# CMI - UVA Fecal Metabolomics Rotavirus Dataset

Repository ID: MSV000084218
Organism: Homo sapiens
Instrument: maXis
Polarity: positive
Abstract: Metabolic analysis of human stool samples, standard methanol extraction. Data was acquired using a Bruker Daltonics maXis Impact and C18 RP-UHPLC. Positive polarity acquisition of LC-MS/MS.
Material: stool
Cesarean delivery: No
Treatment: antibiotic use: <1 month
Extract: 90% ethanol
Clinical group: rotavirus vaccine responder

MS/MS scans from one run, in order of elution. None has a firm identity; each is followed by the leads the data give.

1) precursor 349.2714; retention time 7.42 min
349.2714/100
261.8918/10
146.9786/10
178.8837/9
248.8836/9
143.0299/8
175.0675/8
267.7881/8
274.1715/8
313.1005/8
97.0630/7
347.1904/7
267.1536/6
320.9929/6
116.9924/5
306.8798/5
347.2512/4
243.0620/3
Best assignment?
Best ion formula, uncertain: C20H38NaO3+. This ion alone may not settle the call.

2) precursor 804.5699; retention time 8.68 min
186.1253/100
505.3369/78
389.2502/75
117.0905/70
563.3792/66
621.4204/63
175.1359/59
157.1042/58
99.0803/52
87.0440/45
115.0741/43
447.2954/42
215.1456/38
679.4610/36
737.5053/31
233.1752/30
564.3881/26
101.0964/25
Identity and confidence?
By mass alone: 101.0964 C6H13O+, 87.0440 C4H7O2+. No formula scored well. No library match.

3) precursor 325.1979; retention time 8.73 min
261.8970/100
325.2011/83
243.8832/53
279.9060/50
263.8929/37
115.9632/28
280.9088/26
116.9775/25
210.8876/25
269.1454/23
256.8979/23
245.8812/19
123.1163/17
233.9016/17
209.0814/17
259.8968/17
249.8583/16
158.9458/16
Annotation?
By mass alone: 123.1163 C9H15+. No formula scored well. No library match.

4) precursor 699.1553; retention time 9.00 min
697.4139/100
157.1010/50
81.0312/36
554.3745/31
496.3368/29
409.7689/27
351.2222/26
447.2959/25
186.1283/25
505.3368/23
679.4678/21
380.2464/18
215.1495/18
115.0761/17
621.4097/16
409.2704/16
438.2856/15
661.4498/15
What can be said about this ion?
By mass alone: 157.1010 C12H13+, 115.0761 C6H11O2+. No formula scored well. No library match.

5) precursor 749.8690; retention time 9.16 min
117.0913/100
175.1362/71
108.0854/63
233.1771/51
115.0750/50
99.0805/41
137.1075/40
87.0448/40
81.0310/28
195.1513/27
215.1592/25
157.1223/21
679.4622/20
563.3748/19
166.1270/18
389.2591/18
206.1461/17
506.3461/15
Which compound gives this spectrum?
By mass alone: 137.1075 C8H13N2+, 117.0913 C6H13O2+, 87.0448 C4H7O2+. No formula scored well. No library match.

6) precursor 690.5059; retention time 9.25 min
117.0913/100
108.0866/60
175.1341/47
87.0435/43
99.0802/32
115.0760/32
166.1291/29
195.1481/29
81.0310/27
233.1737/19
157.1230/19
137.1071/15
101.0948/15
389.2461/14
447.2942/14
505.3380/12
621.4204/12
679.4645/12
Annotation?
By mass alone: 157.1230 C9H17O2+, 137.1071 C8H13N2+, 117.0913 C6H13O2+, 115.0760 C6H11O2+, 87.0435 C4H7O2+. No formula scored well. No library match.

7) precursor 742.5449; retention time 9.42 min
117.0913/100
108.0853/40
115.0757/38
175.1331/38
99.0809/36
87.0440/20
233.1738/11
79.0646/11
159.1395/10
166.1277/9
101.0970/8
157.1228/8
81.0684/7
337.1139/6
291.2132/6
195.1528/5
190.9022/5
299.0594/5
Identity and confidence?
By mass alone: 157.1228 C9H17O2+, 117.0913 C6H13O2+, 115.0757 C6H11O2+, 101.0970 C6H13O+, 99.0809 C6H11O+, 87.0440 C4H7O2+. No formula scored well. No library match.

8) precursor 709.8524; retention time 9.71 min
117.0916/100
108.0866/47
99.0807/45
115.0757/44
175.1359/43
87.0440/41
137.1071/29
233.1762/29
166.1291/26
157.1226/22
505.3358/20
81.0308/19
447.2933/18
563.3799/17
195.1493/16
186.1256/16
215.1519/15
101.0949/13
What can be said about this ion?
By mass alone: 157.1226 C9H17O2+, 137.1071 C8H13N2+, 117.0916 C6H13O2+, 115.0757 C6H11O2+, 99.0807 C6H11O+, 87.0440 C4H7O2+. No formula scored well. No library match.

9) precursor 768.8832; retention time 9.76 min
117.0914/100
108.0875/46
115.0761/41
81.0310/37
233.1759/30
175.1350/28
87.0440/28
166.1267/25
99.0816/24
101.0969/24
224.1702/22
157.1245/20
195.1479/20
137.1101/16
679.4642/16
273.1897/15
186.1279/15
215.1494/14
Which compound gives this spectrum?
By mass alone: 117.0914 C6H13O2+, 115.0761 C6H11O2+, 101.0969 C6H13O+, 87.0440 C4H7O2+. No formula scored well. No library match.

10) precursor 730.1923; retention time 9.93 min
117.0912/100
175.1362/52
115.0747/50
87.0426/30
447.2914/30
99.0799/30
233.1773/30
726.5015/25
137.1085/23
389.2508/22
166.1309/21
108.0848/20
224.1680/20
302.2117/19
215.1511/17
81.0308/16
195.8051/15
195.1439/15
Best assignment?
By mass alone: 137.1085 C8H13N2+. No formula scored well. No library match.
